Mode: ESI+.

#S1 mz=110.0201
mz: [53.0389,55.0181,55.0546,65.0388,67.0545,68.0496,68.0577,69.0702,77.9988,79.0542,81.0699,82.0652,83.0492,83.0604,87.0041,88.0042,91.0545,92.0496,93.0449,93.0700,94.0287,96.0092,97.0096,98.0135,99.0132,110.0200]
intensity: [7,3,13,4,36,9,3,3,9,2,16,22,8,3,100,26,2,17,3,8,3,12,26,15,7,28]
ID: Likely magnesium adduct ion: MgC2H4N3O+. This scan alone may not settle the call. Eluted at 7.7 min.

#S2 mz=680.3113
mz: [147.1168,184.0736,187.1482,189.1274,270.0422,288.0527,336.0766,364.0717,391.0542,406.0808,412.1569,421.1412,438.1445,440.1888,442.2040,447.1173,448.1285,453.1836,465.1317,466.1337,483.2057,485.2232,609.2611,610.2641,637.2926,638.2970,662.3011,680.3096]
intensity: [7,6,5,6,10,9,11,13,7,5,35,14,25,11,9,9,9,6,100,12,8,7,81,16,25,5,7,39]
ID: Small ions: 147.1168 C11H15+. No confident formula. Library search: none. Eluted at 7.5 min.

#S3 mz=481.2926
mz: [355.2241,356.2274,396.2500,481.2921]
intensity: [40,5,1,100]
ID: Likely formula C28H42O5 ([M+Na]+, ion C28H42NaO5+). Likely class: Prenol lipids. Eluted at 7.5 min.
Annotated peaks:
481.2921 = C28H42NaO5+ precursor
355.2241 = C21H32NaO3+ (loss of C7H10O2)
Structure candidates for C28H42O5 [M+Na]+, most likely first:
Chaxine B, CC(C)C(C)C=CC(C)C1CCC2C(=CC(=O)OC3(C)CCC(O)CC3=O)C(=O)CCC21C (30%)
CC(C)C(C)C=CC(C)C1CCC2C(=CC(=O)OC3CCC(C)(O)C(=O)C3)C(=O)CCC21C (5%)
something else (65%)

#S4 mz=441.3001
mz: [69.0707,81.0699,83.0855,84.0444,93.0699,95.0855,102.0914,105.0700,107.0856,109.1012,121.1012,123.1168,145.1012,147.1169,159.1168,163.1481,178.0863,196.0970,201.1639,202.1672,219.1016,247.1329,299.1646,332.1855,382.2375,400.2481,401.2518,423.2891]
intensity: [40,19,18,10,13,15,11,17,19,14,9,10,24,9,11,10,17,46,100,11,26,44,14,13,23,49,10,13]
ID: Ion formula C28H41O4+; adduct and structure open. This scan alone may not settle the call. Eluted at 7.8 min.
Annotated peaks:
423.2891 = C28H39O3+ (loss of H2O)
299.1646 = C19H23O3+ (loss of C9H18O)
247.1329 = C15H19O3+ (loss of C13H22O)
219.1016 = C13H15O3+
201.1639 = C15H21+
163.1481 = C12H19+
159.1168 = C12H15+
147.1169 = C11H15+
145.1012 = C11H13+
123.1168 = C9H15+
121.1012 = C9H13+
109.1012 = C8H13+
107.0856 = C8H11+
105.0700 = C8H9+
95.0855 = C7H11+
93.0699 = C7H9+
83.0855 = C6H11+
81.0699 = C6H9+
69.0707 = C5H9+

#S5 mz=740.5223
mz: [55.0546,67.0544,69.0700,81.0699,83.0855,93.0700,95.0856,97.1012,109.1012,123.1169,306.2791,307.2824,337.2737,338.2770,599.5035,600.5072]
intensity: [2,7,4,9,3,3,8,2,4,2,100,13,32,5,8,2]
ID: Likely formula C41H74NO8P ([M+H]+, ion C41H75NO8P+). Likely class: Glycerophospholipids. Eluted at 7.5 min.
Annotated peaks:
599.5035 = C39H67O4+ (loss of C2H8NO4P)
337.2737 = C21H37O3+
306.2791 = C20H36NO+
95.0856 = C7H11+
81.0699 = C6H9+
69.0700 = C5H9+
67.0544 = C5H7+
Structure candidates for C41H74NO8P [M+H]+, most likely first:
LNAPE 18:2/N-18:2, CCCCCC=CCC=CCCCCCCCC(=O)NCCOP(=O)(O)OCC(O)COC(=O)CCCCCCCC=CCC=CCCCCC (30%)
something else (70%)

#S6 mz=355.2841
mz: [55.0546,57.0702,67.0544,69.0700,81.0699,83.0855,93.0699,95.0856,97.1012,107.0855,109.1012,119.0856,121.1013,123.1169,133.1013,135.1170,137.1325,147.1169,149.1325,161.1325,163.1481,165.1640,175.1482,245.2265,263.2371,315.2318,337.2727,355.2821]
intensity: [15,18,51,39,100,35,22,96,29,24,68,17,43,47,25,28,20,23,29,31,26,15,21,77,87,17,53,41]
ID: Likely formula C21H38O4 ([M+H]+, ion C21H39O4+). Eluted at 7.7 min.
Annotated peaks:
355.2821 = C21H39O4+ precursor
263.2371 = C18H31O+ (loss of C3H8O3)
245.2265 = C18H29+ (loss of C3H10O4)
175.1482 = C13H19+ (loss of C8H20O4)
165.1640 = C12H21+ (loss of C9H18O4)
163.1481 = C12H19+ (loss of C9H20O4)
161.1325 = C12H17+ (loss of C9H22O4)
149.1325 = C11H17+
147.1169 = C11H15+
137.1325 = C10H17+
135.1170 = C10H15+
133.1013 = C10H13+
123.1169 = C9H15+
121.1013 = C9H13+
119.0856 = C9H11+
109.1012 = C8H13+
107.0855 = C8H11+
97.1012 = C7H13+
95.0856 = C7H11+
93.0699 = C7H9+
83.0855 = C6H11+
81.0699 = C6H9+
69.0700 = C5H9+
67.0544 = C5H7+
57.0702 = C4H9+
55.0546 = C4H7+

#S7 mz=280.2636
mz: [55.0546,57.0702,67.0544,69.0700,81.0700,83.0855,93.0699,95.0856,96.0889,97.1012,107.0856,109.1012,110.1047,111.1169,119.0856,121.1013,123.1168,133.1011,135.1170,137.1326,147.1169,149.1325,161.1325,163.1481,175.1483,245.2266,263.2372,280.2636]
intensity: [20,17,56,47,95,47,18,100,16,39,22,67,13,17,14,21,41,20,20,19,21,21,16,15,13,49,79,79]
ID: Tentatively the lipid FA 18:2 amide (C18H33NO, [M+H]+). Eluted at 7.8 min.
Annotated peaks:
280.2636 = C18H34NO+ precursor
263.2372 = C18H31O+ (loss of NH3)
245.2266 = C18H29+ (loss of H2O + NH3)
163.1481 = C12H19+ (loss of C6H15NO)
149.1325 = C11H17+ (loss of C7H17NO)
147.1169 = C11H15+ (loss of C7H19NO)
137.1326 = C10H17+ (loss of C8H17NO)
135.1170 = C10H15+ (loss of C8H19NO)
133.1011 = C10H13+ (loss of C8H21NO)
123.1168 = C9H15+ (loss of C9H19NO)
121.1013 = C9H13+ (loss of C9H21NO)
119.0856 = C9H11+ (loss of C9H23NO)
111.1169 = C8H15+ (loss of C10H19NO)
109.1012 = C8H13+ (loss of C10H21NO)
107.0856 = C8H11+ (loss of C10H23NO)
97.1012 = C7H13+ (loss of C11H21NO)
95.0856 = C7H11+ (loss of C11H23NO)
93.0699 = C7H9+ (loss of C11H25NO)
83.0855 = C6H11+ (loss of C12H23NO)
81.0700 = C6H9+ (loss of C12H25NO)
69.0700 = C5H9+
67.0544 = C5H7+
57.0702 = C4H9+
55.0546 = C4H7+

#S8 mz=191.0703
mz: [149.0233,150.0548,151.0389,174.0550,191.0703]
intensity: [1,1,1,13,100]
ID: Likely calcium adduct ion: CaC5H15N2O3+. This scan alone may not settle the call. Eluted at 7.8 min.

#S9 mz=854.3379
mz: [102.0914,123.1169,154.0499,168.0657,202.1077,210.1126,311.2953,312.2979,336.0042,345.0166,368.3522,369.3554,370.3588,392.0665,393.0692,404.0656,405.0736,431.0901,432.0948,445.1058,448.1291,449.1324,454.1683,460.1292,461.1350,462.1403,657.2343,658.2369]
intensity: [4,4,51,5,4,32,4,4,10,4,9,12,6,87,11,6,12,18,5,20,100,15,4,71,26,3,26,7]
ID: Small ions: 168.0657 C8H10NO3+, 154.0499 C7H8NO3+. No confident formula. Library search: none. Eluted at 7.7 min.

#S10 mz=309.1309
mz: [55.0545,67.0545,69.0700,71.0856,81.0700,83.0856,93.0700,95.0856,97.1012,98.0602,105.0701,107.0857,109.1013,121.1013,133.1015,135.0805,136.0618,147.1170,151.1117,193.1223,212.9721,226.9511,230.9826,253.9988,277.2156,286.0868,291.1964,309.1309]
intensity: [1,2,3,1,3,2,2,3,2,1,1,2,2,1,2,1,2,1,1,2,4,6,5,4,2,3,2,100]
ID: Best ion formula, uncertain: C14H22NaO6+. This scan alone may not settle the call. Eluted at 7.9 min.
Annotated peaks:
309.1309 = C14H22NaO6+ precursor
193.1223 = C12H17O2+ (loss of C2H5NaO4)
151.1117 = C10H15O+ (loss of C4H7NaO5)
147.1170 = C11H15+ (loss of C3H7NaO6)
135.0805 = C9H11O+ (loss of C5H11NaO5)
133.1015 = C10H13+ (loss of C4H9NaO6)
121.1013 = C9H13+ (loss of C5H9NaO6)
109.1013 = C8H13+
107.0857 = C8H11+
105.0701 = C8H9+
97.1012 = C7H13+
95.0856 = C7H11+
93.0700 = C7H9+
83.0856 = C6H11+
81.0700 = C6H9+
71.0856 = C5H11+
69.0700 = C5H9+
67.0545 = C5H7+
55.0545 = C4H7+

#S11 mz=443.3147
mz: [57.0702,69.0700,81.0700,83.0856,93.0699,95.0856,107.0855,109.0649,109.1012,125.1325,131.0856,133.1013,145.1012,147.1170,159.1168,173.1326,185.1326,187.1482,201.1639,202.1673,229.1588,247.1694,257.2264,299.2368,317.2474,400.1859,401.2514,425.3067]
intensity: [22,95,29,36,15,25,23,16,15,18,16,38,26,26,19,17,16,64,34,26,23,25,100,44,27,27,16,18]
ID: Best ion formula, uncertain: C28H43O4+. This scan alone may not settle the call. Eluted at 7.7 min.
Annotated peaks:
425.3067 = C28H41O3+ (loss of H2O)
317.2474 = C21H33O2+ (loss of C7H10O2)
299.2368 = C21H31O+ (loss of C7H12O3)
257.2264 = C19H29+ (loss of C9H14O4)
247.1694 = C16H23O2+ (loss of C12H20O2)
229.1588 = C16H21O+
201.1639 = C15H21+
187.1482 = C14H19+
185.1326 = C14H17+
173.1326 = C13H17+
159.1168 = C12H15+
147.1170 = C11H15+
145.1012 = C11H13+
133.1013 = C10H13+
131.0856 = C10H11+
125.1325 = C9H17+
109.1012 = C8H13+
109.0649 = C7H9O+
107.0855 = C8H11+
95.0856 = C7H11+
93.0699 = C7H9+
83.0856 = C6H11+
81.0700 = C6H9+
69.0700 = C5H9+
57.0702 = C4H9+

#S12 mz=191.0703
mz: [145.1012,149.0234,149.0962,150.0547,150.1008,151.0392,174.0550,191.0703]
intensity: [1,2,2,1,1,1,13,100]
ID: Likely calcium adduct ion: CaC5H15N2O3+. This scan alone may not settle the call. Eluted at 7.6 min.

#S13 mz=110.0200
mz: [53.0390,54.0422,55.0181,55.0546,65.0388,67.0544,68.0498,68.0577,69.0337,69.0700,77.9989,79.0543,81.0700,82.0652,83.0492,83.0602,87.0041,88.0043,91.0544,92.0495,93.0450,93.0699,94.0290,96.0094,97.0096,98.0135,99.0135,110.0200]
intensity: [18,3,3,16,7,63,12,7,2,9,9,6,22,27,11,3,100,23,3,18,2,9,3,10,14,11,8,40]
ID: Likely magnesium adduct ion: MgC2H4N3O+. This scan alone may not settle the call. Eluted at 7.5 min.

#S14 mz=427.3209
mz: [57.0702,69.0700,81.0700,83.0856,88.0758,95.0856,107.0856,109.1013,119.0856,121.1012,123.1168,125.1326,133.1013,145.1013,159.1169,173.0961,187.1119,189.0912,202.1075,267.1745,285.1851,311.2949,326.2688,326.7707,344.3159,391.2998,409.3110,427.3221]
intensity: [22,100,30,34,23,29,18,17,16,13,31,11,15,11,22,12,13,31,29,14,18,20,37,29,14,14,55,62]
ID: Likely formula C28H42O3 ([M+H]+, ion C28H43O3+). Likely class: Steroids and steroid derivatives. Eluted at 7.6 min.
Annotated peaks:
427.3221 = C28H43O3+ precursor
409.3110 = C28H41O2+ (loss of H2O)
391.2998 = C28H39O+ (loss of 2 H2O)
311.2949 = C20H39O2+ (loss of C8H4O)
285.1851 = C19H25O2+ (loss of C9H18O)
267.1745 = C19H23O+ (loss of C9H20O2)
189.0912 = C12H13O2+
187.1119 = C13H15O+
173.0961 = C12H13O+
159.1169 = C12H15+
145.1013 = C11H13+
133.1013 = C10H13+
125.1326 = C9H17+
123.1168 = C9H15+
121.1012 = C9H13+
119.0856 = C9H11+
109.1013 = C8H13+
107.0856 = C8H11+
95.0856 = C7H11+
83.0856 = C6H11+
81.0700 = C6H9+
69.0700 = C5H9+
57.0702 = C4H9+
Structure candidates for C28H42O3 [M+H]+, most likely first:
5,8-Epidioxyergosta-6,9(11),22-trien-3-ol, CC(C)C(C)C=CC(C)C1CCC2C34C=CC5(CC(O)CCC5(C)C3=CCC12C)OO4 (7%)
CC(C)C(C)C=CC(C)C1CCC2C3C(=O)C4OC45CC(O)CCC5(C)C3=CCC12C (6%)
something else (87%)

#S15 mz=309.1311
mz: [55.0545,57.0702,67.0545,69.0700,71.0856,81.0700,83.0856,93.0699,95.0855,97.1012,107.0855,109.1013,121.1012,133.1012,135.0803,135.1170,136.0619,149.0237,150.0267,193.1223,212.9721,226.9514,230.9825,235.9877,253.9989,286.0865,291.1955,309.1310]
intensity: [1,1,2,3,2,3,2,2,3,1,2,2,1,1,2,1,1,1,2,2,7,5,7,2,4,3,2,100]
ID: Best ion formula, uncertain: C14H22NaO6+. This scan alone may not settle the call. Eluted at 7.6 min.
Annotated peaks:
309.1310 = C14H22NaO6+ precursor
193.1223 = C12H17O2+ (loss of C2H5NaO4)
149.0237 = C8H5O3+ (loss of C6H17NaO3)
135.1170 = C10H15+ (loss of C4H7NaO6)
135.0803 = C9H11O+ (loss of C5H11NaO5)
133.1012 = C10H13+ (loss of C4H9NaO6)
121.1012 = C9H13+ (loss of C5H9NaO6)
109.1013 = C8H13+
107.0855 = C8H11+
97.1012 = C7H13+
95.0855 = C7H11+
93.0699 = C7H9+
83.0856 = C6H11+
81.0700 = C6H9+
71.0856 = C5H11+
69.0700 = C5H9+
67.0545 = C5H7+
57.0702 = C4H9+
55.0545 = C4H7+

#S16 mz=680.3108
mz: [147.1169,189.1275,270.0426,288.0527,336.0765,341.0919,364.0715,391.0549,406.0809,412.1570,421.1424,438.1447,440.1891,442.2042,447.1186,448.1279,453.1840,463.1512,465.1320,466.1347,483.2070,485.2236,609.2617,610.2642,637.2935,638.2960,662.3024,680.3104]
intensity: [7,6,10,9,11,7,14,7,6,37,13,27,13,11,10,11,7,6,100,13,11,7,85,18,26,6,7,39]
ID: Small ions: 147.1169 C11H15+. No confident formula. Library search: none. Eluted at 7.9 min.

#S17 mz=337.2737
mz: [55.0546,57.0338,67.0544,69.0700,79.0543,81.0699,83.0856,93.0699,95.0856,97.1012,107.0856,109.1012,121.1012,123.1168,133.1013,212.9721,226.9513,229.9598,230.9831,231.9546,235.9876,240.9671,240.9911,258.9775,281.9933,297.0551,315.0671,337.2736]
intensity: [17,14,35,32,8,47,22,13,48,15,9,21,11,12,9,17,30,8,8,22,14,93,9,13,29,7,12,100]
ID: Ion formula C21H37O3+; adduct and structure open. Eluted at 7.8 min.
Annotated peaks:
337.2736 = C21H37O3+ precursor
133.1013 = C10H13+
123.1168 = C9H15+
121.1012 = C9H13+
109.1012 = C8H13+
107.0856 = C8H11+
97.1012 = C7H13+
95.0856 = C7H11+
93.0699 = C7H9+
83.0856 = C6H11+
81.0699 = C6H9+
79.0543 = C6H7+
69.0700 = C5H9+
67.0544 = C5H7+
57.0338 = C3H5O+
55.0546 = C4H7+

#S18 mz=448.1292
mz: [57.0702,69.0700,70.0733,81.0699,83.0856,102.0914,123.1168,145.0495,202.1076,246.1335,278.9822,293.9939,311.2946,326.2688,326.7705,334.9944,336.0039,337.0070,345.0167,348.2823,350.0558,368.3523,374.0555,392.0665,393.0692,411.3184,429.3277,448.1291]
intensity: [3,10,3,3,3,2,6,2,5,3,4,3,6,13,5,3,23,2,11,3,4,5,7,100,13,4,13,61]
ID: Mass differences fit C4H8 to 392.0665. Small ions: 123.1168 C9H15+, 69.0700 C5H9+. No confident formula. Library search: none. Eluted at 7.7 min.

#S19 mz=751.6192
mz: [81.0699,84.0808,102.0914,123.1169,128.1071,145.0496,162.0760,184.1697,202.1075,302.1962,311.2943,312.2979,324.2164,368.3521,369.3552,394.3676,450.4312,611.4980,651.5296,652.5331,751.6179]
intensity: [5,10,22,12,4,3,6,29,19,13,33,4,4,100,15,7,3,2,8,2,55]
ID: Small ions: 162.0760 C6H12NO4+, 123.1169 C9H15+, 102.0914 C5H12NO+, 84.0808 C5H10N+. Formula candidates: C44H83N2O7+ (89% of fragment height). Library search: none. Eluted at 7.5 min.

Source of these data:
Organism or sample type: Alternaria
MS platform: Q Exactive
Method: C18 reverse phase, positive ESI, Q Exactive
Material: fungal culture extract
Time: 3 weeks
Extract: ethyl acetate
Dataset: Chemical and Genetic Fungal Diversity
Accession: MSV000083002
